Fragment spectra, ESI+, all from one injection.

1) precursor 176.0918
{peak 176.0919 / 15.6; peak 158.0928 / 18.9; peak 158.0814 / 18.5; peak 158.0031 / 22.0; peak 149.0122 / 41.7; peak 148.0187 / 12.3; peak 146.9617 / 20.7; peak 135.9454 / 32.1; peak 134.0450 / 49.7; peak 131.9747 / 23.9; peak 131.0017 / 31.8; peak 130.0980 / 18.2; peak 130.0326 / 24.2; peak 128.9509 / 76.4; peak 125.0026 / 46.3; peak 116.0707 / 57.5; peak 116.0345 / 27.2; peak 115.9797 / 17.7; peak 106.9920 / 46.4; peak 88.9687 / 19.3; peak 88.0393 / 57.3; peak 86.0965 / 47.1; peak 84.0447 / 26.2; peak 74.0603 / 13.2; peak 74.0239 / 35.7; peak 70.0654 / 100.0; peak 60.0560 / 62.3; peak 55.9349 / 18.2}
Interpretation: Precursor loses H2O to 158.0814, C3H6 to 134.0450, C2H4O2 to 116.0707. Likely formula C7H13NO4 ([M+H]+, ion C7H14NO4+). Likely class: Carboxylic acids and derivatives. Estimated probability 0.86. Retention 0.4 min.
Possible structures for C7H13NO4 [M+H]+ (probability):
- CC(CC(=O)O)NC(C)C(=O)O: 16%
- not listed: 84%

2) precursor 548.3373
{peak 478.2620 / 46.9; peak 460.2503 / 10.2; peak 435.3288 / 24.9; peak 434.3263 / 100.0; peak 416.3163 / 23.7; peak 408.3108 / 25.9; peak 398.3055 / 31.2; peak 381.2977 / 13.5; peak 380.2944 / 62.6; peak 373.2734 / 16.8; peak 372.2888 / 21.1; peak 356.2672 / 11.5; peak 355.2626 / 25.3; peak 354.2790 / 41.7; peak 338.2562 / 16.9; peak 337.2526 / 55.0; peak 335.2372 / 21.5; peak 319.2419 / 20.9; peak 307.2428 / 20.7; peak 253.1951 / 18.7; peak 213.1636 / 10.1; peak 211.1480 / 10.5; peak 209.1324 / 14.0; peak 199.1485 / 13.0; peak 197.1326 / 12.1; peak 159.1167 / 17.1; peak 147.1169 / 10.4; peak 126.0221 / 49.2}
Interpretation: Small ions: 159.1167 C12H15+, 147.1169 C11H15+. Retention 3.6 min.

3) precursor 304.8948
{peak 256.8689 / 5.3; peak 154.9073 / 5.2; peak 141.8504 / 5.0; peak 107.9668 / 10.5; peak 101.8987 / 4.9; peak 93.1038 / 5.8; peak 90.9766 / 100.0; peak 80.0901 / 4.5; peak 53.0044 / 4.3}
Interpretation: Reads as inorganic or metal-containing ion. Estimated probability 0.65. Retention 4.0 min.

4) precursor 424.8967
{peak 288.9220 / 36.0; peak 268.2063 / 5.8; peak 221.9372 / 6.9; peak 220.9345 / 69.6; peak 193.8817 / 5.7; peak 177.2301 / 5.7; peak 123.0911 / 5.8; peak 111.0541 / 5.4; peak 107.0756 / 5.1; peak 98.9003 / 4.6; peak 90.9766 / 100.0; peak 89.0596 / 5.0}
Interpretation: Small ions: 123.0911 C7H11N2+, 89.0596 C4H9O2+. Retention 4.2 min.

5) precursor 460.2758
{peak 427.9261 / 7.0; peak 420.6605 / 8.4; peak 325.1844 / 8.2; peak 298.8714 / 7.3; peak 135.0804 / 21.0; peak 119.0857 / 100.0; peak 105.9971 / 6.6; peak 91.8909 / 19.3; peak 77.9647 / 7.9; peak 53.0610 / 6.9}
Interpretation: Small ions: 135.0804 C9H11O+, 119.0857 C9H11+. Retention 5.4 min.

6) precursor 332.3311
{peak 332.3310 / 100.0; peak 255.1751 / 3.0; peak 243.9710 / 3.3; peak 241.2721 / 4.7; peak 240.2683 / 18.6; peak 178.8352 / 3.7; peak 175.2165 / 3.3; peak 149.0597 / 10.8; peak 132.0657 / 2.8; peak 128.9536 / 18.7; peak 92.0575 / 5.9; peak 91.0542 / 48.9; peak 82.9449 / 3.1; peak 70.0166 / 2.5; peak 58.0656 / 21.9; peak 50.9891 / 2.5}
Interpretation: Benzyl-dimethyl-tetradecylammonium, CCCCCCCCCCCCCC[N+](C)(C)Cc1ccccc1 or a close isomer (C23H42N, [M]+). Likely class: Benzene and substituted derivatives. A better scan would help confirm this. Estimated probability 0.92. Retention 5.5 min.
Possible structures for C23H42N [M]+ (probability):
- Benzyl-dimethyl-tetradecylammonium, CCCCCCCCCCCCCC[N+](C)(C)Cc1ccccc1: 92%
- not listed: 8%

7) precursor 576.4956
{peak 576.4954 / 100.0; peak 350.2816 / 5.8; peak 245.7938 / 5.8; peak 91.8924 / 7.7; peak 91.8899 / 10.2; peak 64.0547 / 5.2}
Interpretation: Composition C34H67NNaO4+; not identified further. Another ion of the same compound would help confirm this. Retention 7.5 min.

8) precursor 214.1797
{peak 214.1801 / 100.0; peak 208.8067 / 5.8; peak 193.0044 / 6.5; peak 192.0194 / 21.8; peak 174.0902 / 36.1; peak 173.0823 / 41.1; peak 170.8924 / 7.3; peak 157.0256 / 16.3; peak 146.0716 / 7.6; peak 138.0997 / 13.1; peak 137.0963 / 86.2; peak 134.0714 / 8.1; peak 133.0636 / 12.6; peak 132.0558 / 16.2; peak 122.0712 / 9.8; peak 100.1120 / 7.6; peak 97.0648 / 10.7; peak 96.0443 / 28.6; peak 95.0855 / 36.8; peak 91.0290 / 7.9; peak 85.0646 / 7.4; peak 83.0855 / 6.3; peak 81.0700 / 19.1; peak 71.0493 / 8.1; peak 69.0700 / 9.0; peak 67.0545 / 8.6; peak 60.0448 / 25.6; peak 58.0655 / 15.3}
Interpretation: Best ion formula, uncertain: C12H24NO2+. Estimated probability 0.84. Retention 8.2 min.

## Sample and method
Source: Mus sp.
Mass spectrometer: Q Exactive
Material: small intestine lumen contents
Data set: Mice GI lumen contents
Repository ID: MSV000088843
